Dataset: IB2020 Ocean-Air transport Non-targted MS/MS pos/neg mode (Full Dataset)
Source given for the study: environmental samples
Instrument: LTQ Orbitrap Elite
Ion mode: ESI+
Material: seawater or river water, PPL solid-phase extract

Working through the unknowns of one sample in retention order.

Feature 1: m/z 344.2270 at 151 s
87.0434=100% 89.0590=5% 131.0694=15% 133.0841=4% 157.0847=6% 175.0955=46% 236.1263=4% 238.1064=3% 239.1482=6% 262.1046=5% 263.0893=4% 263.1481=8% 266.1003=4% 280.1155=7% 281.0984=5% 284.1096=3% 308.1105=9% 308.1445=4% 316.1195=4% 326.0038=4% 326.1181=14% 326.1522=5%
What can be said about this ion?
Ion formula probably C14H34NO8+. Confidence 0.50.
Fragment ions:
  87.0434 C4H7O2+
  89.0590 C4H9O2+
  131.0694 C6H11O3+
  157.0847 C8H13O3+ (loss of C6H21NO5)
  175.0955 C8H15O4+ (loss of C6H19NO4)
  239.1482 C10H23O6+ (loss of C4H11NO2)
  263.1481 C12H23O6+ (loss of C2H11NO2)
Ranked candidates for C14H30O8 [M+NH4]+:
  0.30 heptaethylene glycol, OCCOCCOCCOCCOCCOCCOCCO
  0.70 not listed

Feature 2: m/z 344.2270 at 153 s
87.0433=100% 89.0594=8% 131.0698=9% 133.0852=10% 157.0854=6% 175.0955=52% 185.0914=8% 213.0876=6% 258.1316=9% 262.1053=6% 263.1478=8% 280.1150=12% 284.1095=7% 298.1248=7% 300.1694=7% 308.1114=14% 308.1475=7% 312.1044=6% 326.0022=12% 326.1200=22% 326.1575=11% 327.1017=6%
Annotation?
Ion formula probably C14H34NO8+. Confidence 0.50.
Fragment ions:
  87.0433 C4H7O2+
  89.0594 C4H9O2+
  131.0698 C6H11O3+
  133.0852 C6H13O3+
  157.0854 C8H13O3+ (loss of C6H21NO5)
  175.0955 C8H15O4+ (loss of C6H19NO4)
  263.1478 C12H23O6+ (loss of C2H11NO2)
Ranked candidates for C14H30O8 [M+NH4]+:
  0.30 heptaethylene glycol, OCCOCCOCCOCCOCCOCCOCCO
  0.70 not listed

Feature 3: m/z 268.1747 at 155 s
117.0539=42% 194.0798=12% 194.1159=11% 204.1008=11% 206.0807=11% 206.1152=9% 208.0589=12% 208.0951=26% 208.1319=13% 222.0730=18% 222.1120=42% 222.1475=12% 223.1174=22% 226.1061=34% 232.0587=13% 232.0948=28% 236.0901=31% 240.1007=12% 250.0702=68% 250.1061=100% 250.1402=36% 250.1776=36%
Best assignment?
Ion formula C11H26NO6+; adduct and structure open. A better scan would help confirm this.

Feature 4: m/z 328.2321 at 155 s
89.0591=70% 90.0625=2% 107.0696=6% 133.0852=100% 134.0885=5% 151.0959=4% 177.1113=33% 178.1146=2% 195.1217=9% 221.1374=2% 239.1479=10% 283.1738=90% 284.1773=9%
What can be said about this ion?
[M+NH4]+ of C14H30O7; best candidate, uncertain: CCOCCOCCOCCOCCOCCOCCO. Likely class: Organooxygen compounds. Confidence 0.63.
Fragment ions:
  89.0591 C4H9O2+
  107.0696 C4H11O3+
  133.0852 C6H13O3+ (loss of C8H21NO4)
  151.0959 C6H15O4+ (loss of C8H19NO3)
  177.1113 C8H17O4+ (loss of C6H17NO3)
  195.1217 C8H19O5+ (loss of C6H15NO2)
  239.1479 C10H23O6+ (loss of C4H11NO)
  283.1738 C12H27O7+ (loss of C2H7N)
Ranked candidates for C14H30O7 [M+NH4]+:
  0.63 CCOCCOCCOCCOCCOCCOCCO
  0.37 not listed

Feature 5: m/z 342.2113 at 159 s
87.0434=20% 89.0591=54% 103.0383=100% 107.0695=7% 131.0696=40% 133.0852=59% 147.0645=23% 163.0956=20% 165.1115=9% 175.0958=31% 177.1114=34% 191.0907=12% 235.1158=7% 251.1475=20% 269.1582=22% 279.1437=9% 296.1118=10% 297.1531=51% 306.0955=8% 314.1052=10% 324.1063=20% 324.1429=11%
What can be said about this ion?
Tentatively CCOC(=O)COCCOCCOCCOCCOCCO or a related isomer (C14H28O8, [M+NH4]+). Confidence 0.51.
Fragment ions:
  87.0434 C4H7O2+
  89.0591 C4H9O2+
  103.0383 C4H7O3+
  107.0695 C4H11O3+
  131.0696 C6H11O3+
  133.0852 C6H13O3+
  147.0645 C6H11O4+ (loss of C8H21NO4)
  163.0956 C7H15O4+ (loss of C7H17NO4)
  165.1115 C7H17O4+ (loss of C7H15NO4)
  175.0958 C8H15O4+ (loss of C6H17NO4)
  177.1114 C8H17O4+ (loss of C6H15NO4)
  251.1475 C11H23O6+ (loss of C3H9NO2)
  269.1582 C11H25O7+ (loss of C3H7NO)
  297.1531 C12H25O8+ (loss of C2H7N)
Ranked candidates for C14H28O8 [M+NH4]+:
  0.42 CCOC(=O)COCCOCCOCCOCCOCCO
  0.58 not listed

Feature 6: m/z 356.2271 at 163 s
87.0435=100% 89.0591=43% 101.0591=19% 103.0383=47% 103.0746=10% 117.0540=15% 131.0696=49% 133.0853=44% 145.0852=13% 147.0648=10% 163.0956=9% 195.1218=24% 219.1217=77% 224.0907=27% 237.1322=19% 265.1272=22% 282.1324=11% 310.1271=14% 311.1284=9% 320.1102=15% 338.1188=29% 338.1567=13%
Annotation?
Ion formula probably C15H34NO8+. Another ion of the same compound would help confirm this. Confidence 0.88.
Fragment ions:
  87.0435 C4H7O2+
  89.0591 C4H9O2+
  101.0591 C5H9O2+
  103.0383 C4H7O3+
  103.0746 C5H11O2+
  117.0540 C5H9O3+
  131.0696 C6H11O3+
  133.0853 C6H13O3+
  145.0852 C7H13O3+
  147.0648 C6H11O4+
  163.0956 C7H15O4+ (loss of C8H19NO4)
  195.1218 C8H19O5+ (loss of C7H15NO3)
  237.1322 C10H21O6+ (loss of C5H13NO2)

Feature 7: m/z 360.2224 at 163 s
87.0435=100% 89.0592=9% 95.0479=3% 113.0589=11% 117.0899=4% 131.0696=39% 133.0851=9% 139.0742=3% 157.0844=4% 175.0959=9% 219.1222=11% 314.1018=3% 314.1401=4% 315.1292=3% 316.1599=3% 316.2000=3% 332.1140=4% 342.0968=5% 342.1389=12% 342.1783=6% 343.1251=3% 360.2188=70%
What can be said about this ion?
Ion formula probably C14H34NO9+. Another ion of the same compound would help confirm this. Confidence 0.81.
Fragment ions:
  87.0435 C4H7O2+
  89.0592 C4H9O2+
  113.0589 C6H9O2+
  131.0696 C6H11O3+
  133.0851 C6H13O3+
  175.0959 C8H15O4+ (loss of C6H19NO5)
  360.2188 C14H34NO9+ (precursor)

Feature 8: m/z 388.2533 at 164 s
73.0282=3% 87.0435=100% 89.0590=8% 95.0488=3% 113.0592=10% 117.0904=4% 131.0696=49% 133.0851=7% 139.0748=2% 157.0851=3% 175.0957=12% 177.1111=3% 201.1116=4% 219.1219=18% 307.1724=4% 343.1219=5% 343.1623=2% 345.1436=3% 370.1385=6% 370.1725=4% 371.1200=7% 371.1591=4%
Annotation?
Tentatively Octaethylene glycol, OCCOCCOCCOCCOCCOCCOCCOCCO or a related isomer (C16H34O9, [M+NH4]+). Likely class: Organooxygen compounds. Confidence 0.64.
Fragment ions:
  87.0435 C4H7O2+
  89.0590 C4H9O2+
  113.0592 C6H9O2+
  131.0696 C6H11O3+
  133.0851 C6H13O3+
  175.0957 C8H15O4+
Ranked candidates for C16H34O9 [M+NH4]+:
  0.45 Octaethylene glycol, OCCOCCOCCOCCOCCOCCOCCOCCO
  0.55 not listed

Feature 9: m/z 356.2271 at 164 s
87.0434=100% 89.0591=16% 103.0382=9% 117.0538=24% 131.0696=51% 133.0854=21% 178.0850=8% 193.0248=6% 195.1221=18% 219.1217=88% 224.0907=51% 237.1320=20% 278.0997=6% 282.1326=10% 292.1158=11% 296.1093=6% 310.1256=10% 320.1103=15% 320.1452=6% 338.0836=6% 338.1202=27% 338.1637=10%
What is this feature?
Ion formula probably C15H34NO8+. Another ion of the same compound would help confirm this. Confidence 0.67.
Fragment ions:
  87.0434 C4H7O2+
  89.0591 C4H9O2+
  103.0382 C4H7O3+
  117.0538 C5H9O3+
  131.0696 C6H11O3+
  133.0854 C6H13O3+
  178.0850 C10H12NO2+ (loss of C5H22O6)
  195.1221 C8H19O5+ (loss of C7H15NO3)
  237.1320 C10H21O6+ (loss of C5H13NO2)

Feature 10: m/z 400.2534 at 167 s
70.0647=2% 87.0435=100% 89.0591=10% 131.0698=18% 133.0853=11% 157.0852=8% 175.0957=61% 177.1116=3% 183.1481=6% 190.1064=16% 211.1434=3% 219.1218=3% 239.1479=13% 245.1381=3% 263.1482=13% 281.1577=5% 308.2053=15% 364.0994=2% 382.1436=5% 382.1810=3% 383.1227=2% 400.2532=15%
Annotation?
Ion C17H38NO9+, likely [M+NH4]+ of C17H34O9; structure open. Confidence 0.81.
Fragment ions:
  87.0435 C4H7O2+
  89.0591 C4H9O2+
  131.0698 C6H11O3+
  133.0853 C6H13O3+
  157.0852 C8H13O3+
  175.0957 C8H15O4+
  190.1064 C8H16NO4+
  239.1479 C10H23O6+ (loss of C7H15NO3)
  281.1577 C12H25O7+ (loss of C5H13NO2)
  308.2053 C14H30NO6+ (loss of C3H8O3)
  400.2532 C17H38NO9+ (precursor)

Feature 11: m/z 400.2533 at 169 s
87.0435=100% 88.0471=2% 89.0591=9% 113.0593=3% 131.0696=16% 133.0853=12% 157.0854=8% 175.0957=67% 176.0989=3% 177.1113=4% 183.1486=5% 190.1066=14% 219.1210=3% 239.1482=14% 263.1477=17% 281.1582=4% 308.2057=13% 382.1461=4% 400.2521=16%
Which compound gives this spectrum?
Ion C17H38NO9+, likely [M+NH4]+ of C17H34O9; structure open. Confidence 0.81.
Fragment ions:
  87.0435 C4H7O2+
  89.0591 C4H9O2+
  131.0696 C6H11O3+
  133.0853 C6H13O3+
  157.0854 C8H13O3+
  175.0957 C8H15O4+
  190.1066 C8H16NO4+
  239.1482 C10H23O6+ (loss of C7H15NO3)
  308.2057 C14H30NO6+ (loss of C3H8O3)
  400.2521 C17H38NO9+ (precursor)

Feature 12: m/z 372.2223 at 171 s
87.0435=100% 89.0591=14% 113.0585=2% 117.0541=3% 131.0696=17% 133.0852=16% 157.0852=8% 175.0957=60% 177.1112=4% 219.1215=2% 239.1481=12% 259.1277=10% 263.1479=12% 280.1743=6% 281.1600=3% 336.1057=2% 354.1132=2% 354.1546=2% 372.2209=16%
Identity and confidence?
Ion C15H34NO9+, likely [M+NH4]+ of C15H30O9; structure open. Confidence 0.84.
Fragment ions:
  87.0435 C4H7O2+
  89.0591 C4H9O2+
  131.0696 C6H11O3+
  133.0852 C6H13O3+
  157.0852 C8H13O3+
  175.0957 C8H15O4+ (loss of C7H19NO5)
  239.1481 C10H23O6+ (loss of C5H11NO3)
  263.1479 C12H23O6+ (loss of C3H11NO3)
  280.1743 C12H26NO6+ (loss of C3H8O3)
  372.2209 C15H34NO9+ (precursor)
Ranked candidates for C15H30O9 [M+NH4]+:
  0.33 O=C(O)CCOCCOCCOCCOCCOCCOCCO
  0.67 not listed

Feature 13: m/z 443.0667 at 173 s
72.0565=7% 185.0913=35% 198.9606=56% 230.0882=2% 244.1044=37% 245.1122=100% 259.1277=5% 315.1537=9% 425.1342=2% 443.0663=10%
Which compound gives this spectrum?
Tentative formulas, best first: C18H20ClN2O7S+ (score 0.16, explains 88%). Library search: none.

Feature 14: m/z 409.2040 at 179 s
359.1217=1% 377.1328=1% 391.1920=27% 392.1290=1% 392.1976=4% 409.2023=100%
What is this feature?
Losses from the precursor: H2O to 391.1920. Tentative formulas, best first: C25H30ClN2O+ (score 0.13, explains 71%). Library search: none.

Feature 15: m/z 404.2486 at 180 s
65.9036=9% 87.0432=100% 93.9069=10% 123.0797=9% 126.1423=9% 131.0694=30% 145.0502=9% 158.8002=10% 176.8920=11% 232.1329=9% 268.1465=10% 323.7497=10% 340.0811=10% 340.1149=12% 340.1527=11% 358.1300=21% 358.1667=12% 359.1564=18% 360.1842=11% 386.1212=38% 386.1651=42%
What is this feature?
Ion formula probably C16H38NO10+. Another ion of the same compound would help confirm this.

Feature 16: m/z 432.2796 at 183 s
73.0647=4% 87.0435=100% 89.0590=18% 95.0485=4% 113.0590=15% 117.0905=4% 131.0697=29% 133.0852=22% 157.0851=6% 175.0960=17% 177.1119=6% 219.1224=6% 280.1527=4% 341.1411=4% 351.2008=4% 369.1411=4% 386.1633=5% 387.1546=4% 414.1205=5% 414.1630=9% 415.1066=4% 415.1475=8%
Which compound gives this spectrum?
[M+NH4]+ of C18H38O10; probably Nonaethylene glycol, OCCOCCOCCOCCOCCOCCOCCOCCOCCO or a near isomer. Likely class: Organooxygen compounds. Confidence 0.78.
Fragment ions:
  87.0435 C4H7O2+
  89.0590 C4H9O2+
  95.0485 C6H7O+
  113.0590 C6H9O2+
  117.0905 C6H13O2+
  131.0697 C6H11O3+
  133.0852 C6H13O3+
  157.0851 C8H13O3+
  175.0960 C8H15O4+
  177.1119 C8H17O4+
Ranked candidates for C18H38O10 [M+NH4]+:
  0.38 Nonaethylene glycol, OCCOCCOCCOCCOCCOCCOCCOCCOCCO
  0.62 not listed

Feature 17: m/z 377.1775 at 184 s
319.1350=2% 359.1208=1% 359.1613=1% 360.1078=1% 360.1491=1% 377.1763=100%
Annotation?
Ion formula probably C15H30NaO9+. Another ion of the same compound would help confirm this.

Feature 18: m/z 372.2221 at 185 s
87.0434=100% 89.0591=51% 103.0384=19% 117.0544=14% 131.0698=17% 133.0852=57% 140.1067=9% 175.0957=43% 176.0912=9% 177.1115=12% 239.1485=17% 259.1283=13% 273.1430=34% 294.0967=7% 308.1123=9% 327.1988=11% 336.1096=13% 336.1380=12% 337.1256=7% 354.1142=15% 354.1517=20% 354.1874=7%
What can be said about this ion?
Losses from the precursor: CH3NO to 327.1988. Tentative formulas, best first: C15H34NO9+ (score 0.51, explains 58%). Under C15H34NO9+: fragment formulas: 327.1988 C14H31O8+, 177.1115 C8H17O4+, 176.0912 C7H14NO4+, 175.0957 C8H15O4+, 133.0852 C6H13O3+, 131.0698 C6H11O3+, 117.0544 C5H9O3+, 103.0384 C4H7O3+, 89.0591 C4H9O2+, 87.0434 C4H7O2+. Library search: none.

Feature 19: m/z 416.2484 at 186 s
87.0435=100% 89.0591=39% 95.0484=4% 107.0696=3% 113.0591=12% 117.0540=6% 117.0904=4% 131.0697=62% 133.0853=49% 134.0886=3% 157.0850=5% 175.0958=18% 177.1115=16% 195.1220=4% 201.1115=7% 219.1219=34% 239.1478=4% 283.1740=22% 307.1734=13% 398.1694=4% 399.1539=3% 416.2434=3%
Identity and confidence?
Ion C17H38NO10+, likely [M+NH4]+ of C17H34O10; structure open. Confidence 0.74.
Fragment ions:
  87.0435 C4H7O2+
  89.0591 C4H9O2+
  113.0591 C6H9O2+
  117.0540 C5H9O3+
  117.0904 C6H13O2+
  131.0697 C6H11O3+
  133.0853 C6H13O3+
  157.0850 C8H13O3+
  175.0958 C8H15O4+
  177.1115 C8H17O4+
  201.1115 C10H17O4+
  219.1219 C10H19O5+ (loss of C7H19NO5)
  283.1740 C12H27O7+ (loss of C5H11NO3)
  307.1734 C14H27O7+ (loss of C3H11NO3)
  416.2434 C17H38NO10+ (precursor)
Ranked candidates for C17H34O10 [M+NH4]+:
  0.13 O=C(O)CCOCCOCCOCCOCCOCCOCCOCCO
  0.04 COC(=O)COCCOCCOCCOCCOCCOCCOCCO
  0.83 not listed

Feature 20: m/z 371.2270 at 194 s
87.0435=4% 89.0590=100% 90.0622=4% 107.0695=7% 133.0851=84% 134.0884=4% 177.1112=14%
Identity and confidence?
[M+H]+ of C16H34O9; best candidate, uncertain: Octaethylene glycol, OCCOCCOCCOCCOCCOCCOCCOCCO. Likely class: Organooxygen compounds. Confidence 0.57.
Fragment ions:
  89.0590 C4H9O2+
  107.0695 C4H11O3+
  133.0851 C6H13O3+
  177.1112 C8H17O4+ (loss of C8H18O5)
Ranked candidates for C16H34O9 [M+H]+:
  0.57 Octaethylene glycol, OCCOCCOCCOCCOCCOCCOCCOCCO
  0.43 not listed

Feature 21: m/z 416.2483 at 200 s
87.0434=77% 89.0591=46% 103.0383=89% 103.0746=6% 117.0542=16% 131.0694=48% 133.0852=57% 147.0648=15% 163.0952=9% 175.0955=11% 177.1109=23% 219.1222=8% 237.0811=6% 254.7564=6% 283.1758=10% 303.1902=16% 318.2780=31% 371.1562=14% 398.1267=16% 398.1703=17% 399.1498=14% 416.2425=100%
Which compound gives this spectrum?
Ion formula probably C17H38NO10+. A better scan would help confirm this. Confidence 0.73.
Fragment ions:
  87.0434 C4H7O2+
  89.0591 C4H9O2+
  103.0383 C4H7O3+
  103.0746 C5H11O2+
  117.0542 C5H9O3+
  131.0694 C6H11O3+
  133.0852 C6H13O3+
  147.0648 C6H11O4+
  163.0952 C7H15O4+
  175.0955 C8H15O4+
  177.1109 C8H17O4+
  219.1222 C10H19O5+ (loss of C7H19NO5)
  283.1758 C15H25NO4+•
  416.2425 C17H38NO10+ (precursor)

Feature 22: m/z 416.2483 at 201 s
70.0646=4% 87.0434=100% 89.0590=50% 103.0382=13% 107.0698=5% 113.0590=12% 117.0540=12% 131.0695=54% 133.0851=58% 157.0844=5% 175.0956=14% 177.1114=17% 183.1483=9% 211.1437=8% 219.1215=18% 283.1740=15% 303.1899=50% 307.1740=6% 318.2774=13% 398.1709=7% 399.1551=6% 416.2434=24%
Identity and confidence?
Low-mass fragments fit 133.0851 C6H13O3+, 131.0695 C6H11O3+, 117.0540 C5H9O3+, 113.0590 C6H9O2+, 103.0382 C4H7O3+, 89.0590 C4H9O2+, 87.0434 C4H7O2+. Often a marker: 133.0851 (polyethylene glycol unit), 89.0590 (polyethylene glycol unit); isomers are possible. Tentative formulas, best first: C17H38NO10+ (score 0.31, explains 73%). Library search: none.
